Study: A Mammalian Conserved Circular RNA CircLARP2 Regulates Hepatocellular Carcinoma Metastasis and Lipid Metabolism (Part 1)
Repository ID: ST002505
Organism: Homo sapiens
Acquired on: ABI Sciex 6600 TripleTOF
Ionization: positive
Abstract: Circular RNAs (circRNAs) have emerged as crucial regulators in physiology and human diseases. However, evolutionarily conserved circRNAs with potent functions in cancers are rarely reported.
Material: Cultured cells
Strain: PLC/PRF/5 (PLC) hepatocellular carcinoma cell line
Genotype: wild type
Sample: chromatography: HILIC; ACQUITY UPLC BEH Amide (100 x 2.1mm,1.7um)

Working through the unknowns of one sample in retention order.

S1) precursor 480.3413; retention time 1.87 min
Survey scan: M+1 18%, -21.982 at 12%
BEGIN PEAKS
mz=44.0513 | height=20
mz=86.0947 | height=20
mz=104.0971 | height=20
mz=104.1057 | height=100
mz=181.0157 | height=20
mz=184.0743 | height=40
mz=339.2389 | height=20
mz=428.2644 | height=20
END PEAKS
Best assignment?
Ion formula probably C24H51NO6P+. This scan alone may not settle the call. (p = 0.72).
Fragment ions: 104.1057 C5H14NO+

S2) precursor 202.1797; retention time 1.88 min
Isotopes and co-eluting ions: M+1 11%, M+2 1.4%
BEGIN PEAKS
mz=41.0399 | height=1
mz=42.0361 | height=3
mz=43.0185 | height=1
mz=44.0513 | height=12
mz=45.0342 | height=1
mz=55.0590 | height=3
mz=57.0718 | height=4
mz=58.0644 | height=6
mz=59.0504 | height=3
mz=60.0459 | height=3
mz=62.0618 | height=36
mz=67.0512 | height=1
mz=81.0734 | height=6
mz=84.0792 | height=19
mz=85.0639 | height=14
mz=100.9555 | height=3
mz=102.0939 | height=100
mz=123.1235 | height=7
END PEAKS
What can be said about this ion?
Ion formula probably C11H24NO2+. This spectrum alone may not be enough to confirm it. Much of the strong signal is not assigned to this ion.

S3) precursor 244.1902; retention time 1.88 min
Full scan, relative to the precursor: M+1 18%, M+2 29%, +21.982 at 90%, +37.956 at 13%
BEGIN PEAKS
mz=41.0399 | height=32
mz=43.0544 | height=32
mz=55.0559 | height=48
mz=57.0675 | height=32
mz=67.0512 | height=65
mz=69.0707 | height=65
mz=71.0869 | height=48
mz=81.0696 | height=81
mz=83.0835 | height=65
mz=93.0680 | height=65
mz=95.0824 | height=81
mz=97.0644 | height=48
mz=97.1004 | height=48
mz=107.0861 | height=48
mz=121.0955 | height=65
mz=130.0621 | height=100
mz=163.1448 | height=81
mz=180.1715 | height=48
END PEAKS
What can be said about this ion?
Ion formula C13H26NO3+; adduct and structure open. Much of the strong signal is not assigned to this ion.

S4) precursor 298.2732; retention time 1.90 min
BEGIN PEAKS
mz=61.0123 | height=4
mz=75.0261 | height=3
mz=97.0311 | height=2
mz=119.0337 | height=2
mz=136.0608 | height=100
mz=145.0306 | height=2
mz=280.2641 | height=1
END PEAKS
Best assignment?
Ion formula probably C18H36NO2+. This ion alone may not settle the call. Much of the strong signal is not assigned to this ion. The spectrum may be mixed.

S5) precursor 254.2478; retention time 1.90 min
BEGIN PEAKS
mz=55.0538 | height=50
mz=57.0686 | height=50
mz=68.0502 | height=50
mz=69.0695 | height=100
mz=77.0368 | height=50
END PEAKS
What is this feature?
Ion C16H32NO+, likely [M+H]+ of C16H31NO; structure open. (p = 0.85).
Fragment ions: 55.0538 C4H7+ | 57.0686 C4H9+ | 68.0502 C4H6N+ | 69.0695 C5H9+

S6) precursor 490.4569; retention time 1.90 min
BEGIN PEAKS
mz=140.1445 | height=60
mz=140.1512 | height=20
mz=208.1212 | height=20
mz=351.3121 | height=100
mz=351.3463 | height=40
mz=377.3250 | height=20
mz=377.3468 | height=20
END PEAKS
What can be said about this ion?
Tentative formulas, best first: C32H60NO2+, score 0.12. Low-mass fragments fit 140.1445 C9H18N+.

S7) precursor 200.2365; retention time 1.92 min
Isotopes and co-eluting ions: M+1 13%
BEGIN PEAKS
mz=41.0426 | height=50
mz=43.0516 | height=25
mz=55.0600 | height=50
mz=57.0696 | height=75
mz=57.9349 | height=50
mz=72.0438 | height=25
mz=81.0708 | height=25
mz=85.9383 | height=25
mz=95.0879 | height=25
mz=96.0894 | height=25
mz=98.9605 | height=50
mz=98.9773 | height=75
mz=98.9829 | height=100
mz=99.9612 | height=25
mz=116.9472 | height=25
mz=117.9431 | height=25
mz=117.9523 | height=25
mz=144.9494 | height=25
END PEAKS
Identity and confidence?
Ion formula C13H30N+; adduct and structure open. This scan alone may not settle the call. Much of the strong signal is not assigned to this ion.

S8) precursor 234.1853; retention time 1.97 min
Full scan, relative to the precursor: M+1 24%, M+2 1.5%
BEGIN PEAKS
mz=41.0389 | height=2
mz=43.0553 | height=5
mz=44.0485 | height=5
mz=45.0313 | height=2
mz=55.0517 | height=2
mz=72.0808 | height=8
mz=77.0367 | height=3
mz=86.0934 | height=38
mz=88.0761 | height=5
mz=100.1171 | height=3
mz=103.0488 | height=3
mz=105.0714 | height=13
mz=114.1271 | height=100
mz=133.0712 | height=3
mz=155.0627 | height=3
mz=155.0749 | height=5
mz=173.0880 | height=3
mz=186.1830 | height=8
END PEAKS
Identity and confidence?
Ion formula probably C15H24NO+. This spectrum alone may not be enough to confirm it. (p = 0.66).
Fragment ions: 43.0553 C3H7+ | 44.0485 C2H6N+ | 72.0808 C4H10N+ | 88.0761 C4H10NO+ | 114.1271 C7H16N+
Possible structures for C15H23NO [M+H]+ (probability): 5-methyl-N-(2-phenylethyl)hexanamide, CC(C)CCCC(=O)NCCc1ccccc1: 0.10 | 4-methyl-N-(2-phenylethyl)hexanamide, CCC(C)CCC(=O)NCCc1ccccc1: 0.05 | other: 0.85

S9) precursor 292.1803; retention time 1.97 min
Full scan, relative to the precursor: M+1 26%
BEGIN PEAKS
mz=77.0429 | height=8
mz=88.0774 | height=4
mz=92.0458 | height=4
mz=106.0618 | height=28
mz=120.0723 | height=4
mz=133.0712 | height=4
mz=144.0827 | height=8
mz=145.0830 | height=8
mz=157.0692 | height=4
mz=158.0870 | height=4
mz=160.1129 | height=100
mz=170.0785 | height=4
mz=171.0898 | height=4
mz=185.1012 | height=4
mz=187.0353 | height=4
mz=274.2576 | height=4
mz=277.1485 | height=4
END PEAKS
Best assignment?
Tentatively CN(N=CC1=[N+](C)c2ccccc2C1(C)C)c1ccccc1 (C19H22N3, [M]+). This scan alone may not settle the call. (p = 0.65).
Fragment ions: 160.1129 C11H14N+
Possible structures for C19H22N3 [M]+ (probability): CN(N=CC1=[N+](C)c2ccccc2C1(C)C)c1ccccc1: 0.65 | other: 0.35

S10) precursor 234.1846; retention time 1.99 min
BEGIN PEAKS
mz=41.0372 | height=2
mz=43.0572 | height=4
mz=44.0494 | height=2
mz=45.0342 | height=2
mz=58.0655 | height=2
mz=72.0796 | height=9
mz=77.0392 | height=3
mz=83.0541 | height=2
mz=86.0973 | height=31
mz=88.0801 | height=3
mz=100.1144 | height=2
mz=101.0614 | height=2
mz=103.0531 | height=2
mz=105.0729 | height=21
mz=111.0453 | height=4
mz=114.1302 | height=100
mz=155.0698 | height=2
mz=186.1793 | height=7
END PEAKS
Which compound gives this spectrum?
Ion formula probably C15H24NO+. This spectrum alone may not be enough to confirm it. Much of the strong signal is not assigned to this ion.

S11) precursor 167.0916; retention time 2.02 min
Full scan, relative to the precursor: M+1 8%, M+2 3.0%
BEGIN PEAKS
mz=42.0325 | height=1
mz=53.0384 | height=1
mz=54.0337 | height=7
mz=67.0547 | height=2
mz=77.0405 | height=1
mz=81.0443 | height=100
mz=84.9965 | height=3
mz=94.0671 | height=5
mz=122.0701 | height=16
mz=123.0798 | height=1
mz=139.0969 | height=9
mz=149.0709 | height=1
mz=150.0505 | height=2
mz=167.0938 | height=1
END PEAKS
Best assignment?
Tentatively 4-amino-5-formamidomethyl-2-methylpyrimidine, Cc1ncc(CNC=O)c(N)n1 (C7H10N4O, [M+H]+). (p = 0.65).
Fragment ions: 54.0337 C3H4N+ | 81.0443 C4H5N2+ | 122.0701 C6H8N3+ | 139.0969 C6H11N4+ | 167.0938 C7H11N4O+ precursor
Possible structures for C7H10N4O [M+H]+ (probability): 4-amino-5-formamidomethyl-2-methylpyrimidine, Cc1ncc(CNC=O)c(N)n1: 0.65 | other: 0.35

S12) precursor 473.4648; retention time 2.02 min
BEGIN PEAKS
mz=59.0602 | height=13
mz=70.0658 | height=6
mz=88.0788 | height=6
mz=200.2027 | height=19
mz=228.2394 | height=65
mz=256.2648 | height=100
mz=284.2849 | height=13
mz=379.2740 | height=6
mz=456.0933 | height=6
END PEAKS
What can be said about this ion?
Low-mass fragments fit 70.0658 C4H8N+, 59.0602 C2H7N2+.

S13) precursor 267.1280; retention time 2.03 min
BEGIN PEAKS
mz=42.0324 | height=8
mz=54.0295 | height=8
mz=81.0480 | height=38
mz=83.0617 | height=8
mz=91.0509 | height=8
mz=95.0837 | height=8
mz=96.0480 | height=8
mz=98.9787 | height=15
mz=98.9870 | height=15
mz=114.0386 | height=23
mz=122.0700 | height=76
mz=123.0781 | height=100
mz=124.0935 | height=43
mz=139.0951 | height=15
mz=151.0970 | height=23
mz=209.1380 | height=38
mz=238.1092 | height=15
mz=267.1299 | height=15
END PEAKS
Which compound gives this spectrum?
Low-mass fragments fit 83.0617 C4H7N2+, 42.0324 C2H4N+. The spectrum may be mixed.

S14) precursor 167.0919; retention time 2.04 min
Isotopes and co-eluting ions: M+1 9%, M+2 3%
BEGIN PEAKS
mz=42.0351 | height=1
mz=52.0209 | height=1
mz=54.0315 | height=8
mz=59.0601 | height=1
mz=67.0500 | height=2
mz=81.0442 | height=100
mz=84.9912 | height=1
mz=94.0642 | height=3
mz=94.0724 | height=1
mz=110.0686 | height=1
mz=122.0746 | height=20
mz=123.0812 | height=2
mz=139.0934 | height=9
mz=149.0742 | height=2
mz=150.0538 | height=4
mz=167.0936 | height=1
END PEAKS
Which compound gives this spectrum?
Tentatively 4-amino-5-formamidomethyl-2-methylpyrimidine, Cc1ncc(CNC=O)c(N)n1 (C7H10N4O, [M+H]+). This scan alone may not settle the call. (p = 0.60).
Fragment ions: 81.0442 C4H5N2+ | 167.0936 C7H11N4O+ precursor
Possible structures for C7H10N4O [M+H]+ (probability): 4-amino-5-formamidomethyl-2-methylpyrimidine, Cc1ncc(CNC=O)c(N)n1: 0.60 | other: 0.40

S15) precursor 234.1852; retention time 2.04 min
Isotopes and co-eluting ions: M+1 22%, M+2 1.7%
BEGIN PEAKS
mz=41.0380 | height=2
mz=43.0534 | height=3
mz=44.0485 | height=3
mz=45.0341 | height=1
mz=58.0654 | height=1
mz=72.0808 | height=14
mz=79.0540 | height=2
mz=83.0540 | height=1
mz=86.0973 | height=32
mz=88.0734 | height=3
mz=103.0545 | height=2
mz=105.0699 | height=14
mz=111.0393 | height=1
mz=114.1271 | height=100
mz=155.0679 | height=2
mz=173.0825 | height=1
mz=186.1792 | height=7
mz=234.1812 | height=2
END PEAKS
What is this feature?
Ion formula probably C15H24NO+. This spectrum alone may not be enough to confirm it. (p = 0.63).
Fragment ions: 72.0808 C4H10N+ | 86.0973 C5H12N+ | 105.0699 C8H9+ | 114.1271 C7H16N+
Possible structures for C15H23NO [M+H]+ (probability): 5-methyl-N-(2-phenylethyl)hexanamide, CC(C)CCCC(=O)NCCc1ccccc1: 0.09 | 4-methyl-N-(2-phenylethyl)hexanamide, CCC(C)CCC(=O)NCCc1ccccc1: 0.04 | other: 0.87

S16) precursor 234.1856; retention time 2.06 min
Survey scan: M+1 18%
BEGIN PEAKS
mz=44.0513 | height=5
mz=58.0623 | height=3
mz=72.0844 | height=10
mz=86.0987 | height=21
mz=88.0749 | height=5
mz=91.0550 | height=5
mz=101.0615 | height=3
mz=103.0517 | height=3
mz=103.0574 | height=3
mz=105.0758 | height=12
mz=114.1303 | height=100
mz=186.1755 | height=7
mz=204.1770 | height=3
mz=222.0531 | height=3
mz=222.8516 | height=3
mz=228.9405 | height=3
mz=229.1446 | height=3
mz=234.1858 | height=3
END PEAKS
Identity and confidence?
Low-mass fragments fit 91.0550 C7H7+, 88.0749 C4H10NO+.

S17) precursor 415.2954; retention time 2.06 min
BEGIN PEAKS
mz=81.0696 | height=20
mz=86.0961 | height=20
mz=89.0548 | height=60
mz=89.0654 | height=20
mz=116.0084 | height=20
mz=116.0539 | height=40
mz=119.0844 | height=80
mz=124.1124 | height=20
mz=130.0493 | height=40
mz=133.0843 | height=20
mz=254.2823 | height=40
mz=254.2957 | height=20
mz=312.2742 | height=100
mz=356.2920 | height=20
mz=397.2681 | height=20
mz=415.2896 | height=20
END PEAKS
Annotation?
Low-mass fragments fit 124.1124 C8H14N+, 86.0961 C5H12N+, 81.0696 C6H9+. Possible markers: 86.0961 (leucine or isoleucine immonium). The spectrum may be mixed.

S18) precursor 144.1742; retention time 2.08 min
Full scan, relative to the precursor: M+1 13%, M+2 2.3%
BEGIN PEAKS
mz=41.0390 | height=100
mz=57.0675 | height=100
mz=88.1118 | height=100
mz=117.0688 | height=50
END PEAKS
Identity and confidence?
Ion C9H22N+, likely [M+H]+ of C9H21N; structure open. (p = 0.86).
Fragment ions: 41.0390 C3H5+ | 88.1118 C5H14N+

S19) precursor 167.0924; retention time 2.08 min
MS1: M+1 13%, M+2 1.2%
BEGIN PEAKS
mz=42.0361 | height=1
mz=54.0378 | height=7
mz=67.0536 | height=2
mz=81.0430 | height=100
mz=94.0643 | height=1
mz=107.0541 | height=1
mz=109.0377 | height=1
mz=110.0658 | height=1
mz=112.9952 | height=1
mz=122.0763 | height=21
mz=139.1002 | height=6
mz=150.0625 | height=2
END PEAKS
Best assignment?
Ion formula probably C7H11N4O+. This ion alone may not settle the call. Much of the strong signal is not assigned to this ion.

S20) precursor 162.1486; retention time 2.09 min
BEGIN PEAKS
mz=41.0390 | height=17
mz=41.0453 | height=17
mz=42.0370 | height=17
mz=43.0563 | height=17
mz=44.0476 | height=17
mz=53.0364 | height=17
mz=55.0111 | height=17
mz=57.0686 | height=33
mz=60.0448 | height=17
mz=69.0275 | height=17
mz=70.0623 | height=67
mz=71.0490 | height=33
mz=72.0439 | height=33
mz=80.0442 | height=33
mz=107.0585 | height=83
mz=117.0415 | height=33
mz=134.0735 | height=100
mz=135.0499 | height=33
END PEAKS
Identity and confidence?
Ion formula probably C8H20NO2+. Much of the strong signal is not assigned to this ion. The spectrum may be mixed.

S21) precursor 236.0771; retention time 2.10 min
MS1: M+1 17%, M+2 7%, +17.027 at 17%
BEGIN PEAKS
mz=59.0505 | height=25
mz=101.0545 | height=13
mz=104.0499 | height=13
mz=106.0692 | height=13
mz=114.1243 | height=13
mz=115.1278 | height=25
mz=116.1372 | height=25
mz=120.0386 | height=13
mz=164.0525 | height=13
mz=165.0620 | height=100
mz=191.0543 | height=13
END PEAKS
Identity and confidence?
Low-mass fragments fit 59.0505 C3H7O+.

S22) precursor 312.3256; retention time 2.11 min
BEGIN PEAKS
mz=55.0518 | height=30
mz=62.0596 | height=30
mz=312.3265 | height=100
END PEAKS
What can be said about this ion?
Ion C20H42NO+, likely [M+H]+ of C20H41NO; structure open. This scan alone may not settle the call. (p = 0.80).
Fragment ions: 62.0596 C2H8NO+ | 312.3265 C20H42NO+ precursor
Possible structures for C20H41NO [M+H]+ (probability): 2-[[(Z)-octadec-9-enyl]amino]ethanol, CCCCCCCCC=CCCCCCCCCNCCO: 0.42 | other: 0.58

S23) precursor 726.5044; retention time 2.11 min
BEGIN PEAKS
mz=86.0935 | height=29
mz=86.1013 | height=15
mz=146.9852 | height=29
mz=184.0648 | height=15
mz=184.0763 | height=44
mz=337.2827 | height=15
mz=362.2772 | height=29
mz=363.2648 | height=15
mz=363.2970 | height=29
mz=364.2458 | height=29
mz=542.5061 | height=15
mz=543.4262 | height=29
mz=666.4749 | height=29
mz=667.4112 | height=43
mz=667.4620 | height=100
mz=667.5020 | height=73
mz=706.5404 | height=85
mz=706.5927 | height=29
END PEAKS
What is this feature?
Probably PC 32:4, C40H72NO8P, as [M+H]+. (p = 0.71).
Fragment ions: 146.9852 C4H4O4P+ | 184.0763 C12H10NO+ | 364.2458 C21H34NO4+ | 667.5020 C39H72O6P+

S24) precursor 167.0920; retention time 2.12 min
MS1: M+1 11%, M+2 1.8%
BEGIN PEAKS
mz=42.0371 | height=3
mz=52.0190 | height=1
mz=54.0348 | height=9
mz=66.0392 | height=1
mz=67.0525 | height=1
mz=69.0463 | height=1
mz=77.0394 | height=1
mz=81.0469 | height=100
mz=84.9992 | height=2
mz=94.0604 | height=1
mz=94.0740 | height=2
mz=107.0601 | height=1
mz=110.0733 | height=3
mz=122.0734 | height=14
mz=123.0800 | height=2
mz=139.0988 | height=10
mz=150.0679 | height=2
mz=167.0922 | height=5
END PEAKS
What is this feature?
Ion formula C7H11N4O+; adduct and structure open. This ion alone may not settle the call. Much of the strong signal is not assigned to this ion.

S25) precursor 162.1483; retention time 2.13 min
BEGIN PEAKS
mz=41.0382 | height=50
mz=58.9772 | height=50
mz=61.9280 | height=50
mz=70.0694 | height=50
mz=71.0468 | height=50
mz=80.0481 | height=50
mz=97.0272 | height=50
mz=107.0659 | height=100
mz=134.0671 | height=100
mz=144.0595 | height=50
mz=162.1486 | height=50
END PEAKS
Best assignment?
Ion formula probably C8H20NO2+. This scan alone may not settle the call. Much of the strong signal is not assigned to this ion. The spectrum may be mixed.
